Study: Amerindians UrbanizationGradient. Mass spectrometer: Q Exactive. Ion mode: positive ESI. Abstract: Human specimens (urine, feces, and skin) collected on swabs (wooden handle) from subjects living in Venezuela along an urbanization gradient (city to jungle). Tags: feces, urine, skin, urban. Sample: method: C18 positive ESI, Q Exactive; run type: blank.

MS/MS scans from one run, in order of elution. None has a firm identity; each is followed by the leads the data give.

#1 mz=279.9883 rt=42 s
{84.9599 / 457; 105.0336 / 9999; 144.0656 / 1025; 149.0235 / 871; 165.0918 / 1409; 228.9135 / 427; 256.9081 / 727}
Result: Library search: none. No confident formula.

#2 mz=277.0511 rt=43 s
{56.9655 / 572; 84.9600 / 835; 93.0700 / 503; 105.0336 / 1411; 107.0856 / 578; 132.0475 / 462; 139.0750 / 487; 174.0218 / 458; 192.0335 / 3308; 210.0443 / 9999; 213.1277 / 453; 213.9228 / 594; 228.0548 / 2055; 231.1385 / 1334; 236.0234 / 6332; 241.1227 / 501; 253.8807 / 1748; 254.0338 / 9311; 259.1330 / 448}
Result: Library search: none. No confident formula. Fragments with one fitting formula: 107.0856 C8H11+, 93.0700 C7H9+.

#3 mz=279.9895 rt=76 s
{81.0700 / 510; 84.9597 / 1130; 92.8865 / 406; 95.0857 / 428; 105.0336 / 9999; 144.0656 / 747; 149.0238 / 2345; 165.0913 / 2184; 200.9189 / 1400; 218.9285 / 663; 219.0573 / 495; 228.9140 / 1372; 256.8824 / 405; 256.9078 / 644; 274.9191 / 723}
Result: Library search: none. No confident formula.

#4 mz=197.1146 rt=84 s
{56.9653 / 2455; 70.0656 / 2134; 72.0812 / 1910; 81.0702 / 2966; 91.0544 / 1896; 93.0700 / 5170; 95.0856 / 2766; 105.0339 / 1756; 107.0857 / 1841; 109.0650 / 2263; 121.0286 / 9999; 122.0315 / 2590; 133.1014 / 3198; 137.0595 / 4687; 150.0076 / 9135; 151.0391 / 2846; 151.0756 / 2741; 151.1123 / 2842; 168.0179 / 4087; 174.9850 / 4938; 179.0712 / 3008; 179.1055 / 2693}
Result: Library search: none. No confident formula.

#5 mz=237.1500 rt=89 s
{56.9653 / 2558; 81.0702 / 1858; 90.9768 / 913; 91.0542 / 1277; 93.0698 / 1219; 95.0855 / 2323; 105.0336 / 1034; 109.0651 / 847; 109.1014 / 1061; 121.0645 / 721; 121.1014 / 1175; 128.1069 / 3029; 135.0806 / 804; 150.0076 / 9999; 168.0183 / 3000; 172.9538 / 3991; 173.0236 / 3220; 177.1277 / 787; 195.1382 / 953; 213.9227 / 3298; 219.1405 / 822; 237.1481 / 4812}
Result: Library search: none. No confident formula. Fragments with one fitting formula: 135.0806 C9H11O+, 121.1014 C9H13+, 109.1014 C8H13+, 109.0651 C7H9O+, 95.0855 C7H11+, 93.0698 C7H9+, 91.0542 C7H7+, 81.0702 C6H9+.

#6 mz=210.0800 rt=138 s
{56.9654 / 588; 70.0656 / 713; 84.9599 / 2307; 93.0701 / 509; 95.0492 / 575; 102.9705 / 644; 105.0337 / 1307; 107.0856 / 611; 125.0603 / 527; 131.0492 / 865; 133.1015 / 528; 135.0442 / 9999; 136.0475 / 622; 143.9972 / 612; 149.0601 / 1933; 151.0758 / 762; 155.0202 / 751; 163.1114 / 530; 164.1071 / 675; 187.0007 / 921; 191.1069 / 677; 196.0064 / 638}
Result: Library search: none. No confident formula. Fragments with one fitting formula: 133.1015 C10H13+, 107.0856 C8H11+, 93.0701 C7H9+, 70.0656 C4H8N+.

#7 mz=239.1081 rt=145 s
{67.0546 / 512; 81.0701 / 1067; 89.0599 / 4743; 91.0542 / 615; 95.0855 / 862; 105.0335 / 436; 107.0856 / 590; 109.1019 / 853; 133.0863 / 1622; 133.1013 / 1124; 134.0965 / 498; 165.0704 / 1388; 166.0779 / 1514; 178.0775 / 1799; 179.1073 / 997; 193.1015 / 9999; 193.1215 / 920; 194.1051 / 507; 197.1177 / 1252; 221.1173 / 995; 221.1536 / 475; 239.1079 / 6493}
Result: Assigned ions: 193.1015 C15H13+, 165.0704 C13H9+, 107.0856 C8H11+, 91.0542 C7H7+, 81.0701 C6H9+, 67.0546 C5H7+. Likely formula C16H14O2 ([M+H]+, ion C16H15O2+). (p = 0.75).
Candidates, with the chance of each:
Cicloprofen, CC(C(=O)O)c1ccc2c(c1)Cc1ccccc1-2 as [M+H]+, p=13%
2-[4-[hydroxy(phenyl)methyl]phenyl]propanoic acid, CC(C(=O)O)c1ccc(C(O)c2ccccc2)cc1 as [M+H-H2O]+, p=5%
none of these, p=82%

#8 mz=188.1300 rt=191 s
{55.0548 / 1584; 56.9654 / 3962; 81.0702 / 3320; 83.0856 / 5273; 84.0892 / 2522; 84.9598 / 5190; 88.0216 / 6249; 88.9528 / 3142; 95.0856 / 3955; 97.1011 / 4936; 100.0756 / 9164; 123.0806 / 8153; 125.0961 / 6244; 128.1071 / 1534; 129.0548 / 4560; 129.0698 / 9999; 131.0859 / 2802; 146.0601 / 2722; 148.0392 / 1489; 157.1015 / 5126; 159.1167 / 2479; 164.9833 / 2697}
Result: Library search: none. No confident formula. Fragments with one fitting formula: 157.1015 C12H13+, 129.0698 C10H9+, 129.0548 C6H9O3+, 125.0961 C8H13O+, 100.0756 C5H10NO+, 97.1011 C7H13+, 95.0856 C7H11+, 83.0856 C6H11+.

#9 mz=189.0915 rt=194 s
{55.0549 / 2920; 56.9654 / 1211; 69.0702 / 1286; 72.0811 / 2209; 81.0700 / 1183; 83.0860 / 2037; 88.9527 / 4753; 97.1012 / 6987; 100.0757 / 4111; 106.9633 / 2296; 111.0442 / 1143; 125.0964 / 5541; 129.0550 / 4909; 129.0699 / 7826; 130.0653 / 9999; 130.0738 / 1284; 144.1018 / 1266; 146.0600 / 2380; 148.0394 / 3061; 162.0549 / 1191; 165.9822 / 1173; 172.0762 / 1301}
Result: Ion formula C12H13O2+; adduct and structure open. A better scan would help confirm this. Some main peaks are unassigned, so the spectrum may be mixed.

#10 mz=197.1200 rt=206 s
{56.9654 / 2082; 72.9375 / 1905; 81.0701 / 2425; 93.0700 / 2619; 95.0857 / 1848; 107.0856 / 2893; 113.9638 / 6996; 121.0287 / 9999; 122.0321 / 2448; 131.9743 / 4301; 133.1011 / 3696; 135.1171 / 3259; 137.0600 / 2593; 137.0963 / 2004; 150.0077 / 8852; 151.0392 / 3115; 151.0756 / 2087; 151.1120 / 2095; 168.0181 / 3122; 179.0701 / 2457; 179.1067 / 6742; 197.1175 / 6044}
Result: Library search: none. No confident formula.

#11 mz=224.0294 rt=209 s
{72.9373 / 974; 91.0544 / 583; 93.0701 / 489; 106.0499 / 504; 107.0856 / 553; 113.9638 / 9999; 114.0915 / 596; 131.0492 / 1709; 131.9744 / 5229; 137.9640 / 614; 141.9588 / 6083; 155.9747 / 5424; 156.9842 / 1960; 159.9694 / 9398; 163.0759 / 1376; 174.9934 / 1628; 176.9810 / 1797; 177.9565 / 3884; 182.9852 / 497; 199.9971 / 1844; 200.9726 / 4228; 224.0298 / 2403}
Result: Reads as inorganic or metal-containing ion. (p = 0.80)

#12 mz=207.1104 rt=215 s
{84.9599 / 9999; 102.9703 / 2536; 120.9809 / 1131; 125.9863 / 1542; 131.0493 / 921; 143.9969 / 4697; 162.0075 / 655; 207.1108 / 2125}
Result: Ion formula C9H16N2NaO2+; adduct and structure open. Another ion of the same compound would help confirm this. Some main peaks are unassigned, so the spectrum may be mixed.

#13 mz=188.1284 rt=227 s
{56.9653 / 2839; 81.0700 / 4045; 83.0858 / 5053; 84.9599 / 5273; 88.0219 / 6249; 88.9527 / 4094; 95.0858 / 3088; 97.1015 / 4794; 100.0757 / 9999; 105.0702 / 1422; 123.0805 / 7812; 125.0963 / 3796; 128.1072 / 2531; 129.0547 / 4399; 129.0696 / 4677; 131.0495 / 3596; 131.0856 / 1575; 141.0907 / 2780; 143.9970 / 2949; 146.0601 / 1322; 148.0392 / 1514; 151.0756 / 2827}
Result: Assigned ions: 123.0805 C8H11O+, 100.0757 C5H10NO+. Best ion formula, uncertain: C9H18NO3+. (p = 0.85)

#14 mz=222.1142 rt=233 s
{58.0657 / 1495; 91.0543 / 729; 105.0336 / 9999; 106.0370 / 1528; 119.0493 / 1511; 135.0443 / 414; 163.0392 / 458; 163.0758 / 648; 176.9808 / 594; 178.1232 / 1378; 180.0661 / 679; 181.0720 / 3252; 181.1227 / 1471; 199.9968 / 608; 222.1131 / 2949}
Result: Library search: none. No confident formula. Fragments with one fitting formula: 91.0543 C7H7+, 58.0657 C3H8N+.

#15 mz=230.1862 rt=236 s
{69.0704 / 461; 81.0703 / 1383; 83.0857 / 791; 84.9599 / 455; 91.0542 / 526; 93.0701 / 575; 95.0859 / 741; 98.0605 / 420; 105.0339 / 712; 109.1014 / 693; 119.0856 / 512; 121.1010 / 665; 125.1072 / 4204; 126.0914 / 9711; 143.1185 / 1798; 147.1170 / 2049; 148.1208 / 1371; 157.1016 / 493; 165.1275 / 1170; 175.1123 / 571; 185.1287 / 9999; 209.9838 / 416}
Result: Best ion formula, uncertain: C11H24N3O2+. This spectrum alone may not be enough to confirm it. (p = 0.83)

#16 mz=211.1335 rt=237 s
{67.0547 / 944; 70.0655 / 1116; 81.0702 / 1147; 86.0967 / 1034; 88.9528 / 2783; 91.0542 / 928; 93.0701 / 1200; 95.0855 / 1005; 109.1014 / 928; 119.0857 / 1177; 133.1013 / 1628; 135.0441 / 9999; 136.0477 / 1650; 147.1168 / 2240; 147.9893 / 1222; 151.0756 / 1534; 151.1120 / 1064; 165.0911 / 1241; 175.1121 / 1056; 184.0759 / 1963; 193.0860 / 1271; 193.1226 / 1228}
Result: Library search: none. No confident formula. Losses from the precursor: H2O to 193.1226, C2H6O to 165.0911, C2H4O2 to 151.1120, CH2O2 + H2O to 147.1168. Fragments with one fitting formula: 151.1120 C10H15O+, 147.1168 C11H15+, 133.1013 C10H13+, 119.0857 C9H11+, 95.0855 C7H11+, 93.0701 C7H9+, 86.0967 C5H12N+, 81.0702 C6H9+.

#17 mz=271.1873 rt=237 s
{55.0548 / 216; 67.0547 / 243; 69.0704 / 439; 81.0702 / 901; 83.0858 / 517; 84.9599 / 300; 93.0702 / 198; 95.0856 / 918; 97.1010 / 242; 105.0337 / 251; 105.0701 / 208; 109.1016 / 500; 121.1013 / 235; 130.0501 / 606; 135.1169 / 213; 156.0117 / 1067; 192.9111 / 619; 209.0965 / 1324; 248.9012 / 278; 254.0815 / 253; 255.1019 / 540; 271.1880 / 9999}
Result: Best ion formula, uncertain: C13H28NaO4+. Another ion of the same compound would help confirm this.

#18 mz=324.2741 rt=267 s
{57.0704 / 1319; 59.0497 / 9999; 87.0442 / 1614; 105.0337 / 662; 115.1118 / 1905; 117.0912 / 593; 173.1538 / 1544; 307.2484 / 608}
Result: Fragments: 173.1538 C10H21O2+, 115.1118 C7H15O+, 87.0442 C4H7O2+, 59.0497 C3H7O+. Likely formula C16H34O5 ([M+NH4]+, ion C16H38NO5+). Likely class: Organooxygen compounds. (p = 0.97).
Candidates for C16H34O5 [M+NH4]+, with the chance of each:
CCCCOCC(C)OCC(C)OCC(C)OCC(C)O, p=30%
3-[3-[3-(3-butoxypropoxy)propoxy]propoxy]propan-1-ol, CCCCOCCCOCCCOCCCOCCCO, p=21%
2-[2-[2-(2-butoxypropoxy)propoxy]propoxy]propan-1-ol, CCCCOC(C)COC(C)COC(C)COC(C)CO, p=7%
none of these, p=42%

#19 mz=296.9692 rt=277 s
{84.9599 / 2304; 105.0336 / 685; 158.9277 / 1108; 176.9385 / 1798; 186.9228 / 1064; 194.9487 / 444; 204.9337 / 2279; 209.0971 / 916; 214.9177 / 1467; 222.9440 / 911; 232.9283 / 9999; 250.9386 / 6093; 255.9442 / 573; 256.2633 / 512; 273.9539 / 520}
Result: Reads as inorganic or metal-containing ion. (p = 0.80)

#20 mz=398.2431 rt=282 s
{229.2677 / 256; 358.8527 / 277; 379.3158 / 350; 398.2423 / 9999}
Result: Ion formula C21H33N3NaO3+; adduct and structure open. Another ion of the same compound would help confirm this.

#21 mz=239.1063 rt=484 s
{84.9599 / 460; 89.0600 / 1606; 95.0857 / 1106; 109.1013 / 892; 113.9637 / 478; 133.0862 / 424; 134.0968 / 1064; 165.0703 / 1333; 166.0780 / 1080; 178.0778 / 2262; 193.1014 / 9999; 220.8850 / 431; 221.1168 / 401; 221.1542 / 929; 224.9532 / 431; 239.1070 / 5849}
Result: Fragments: 193.1014 C15H13+, 165.0703 C13H9+. Likely formula C16H14O2 ([M+H]+, ion C16H15O2+). (p = 0.75).
Candidates, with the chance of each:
Cicloprofen, CC(C(=O)O)c1ccc2c(c1)Cc1ccccc1-2 as [M+H]+, p=13%
2-[4-[hydroxy(phenyl)methyl]phenyl]propanoic acid, CC(C(=O)O)c1ccc(C(O)c2ccccc2)cc1 as [M+H-H2O]+, p=5%
none of these, p=82%
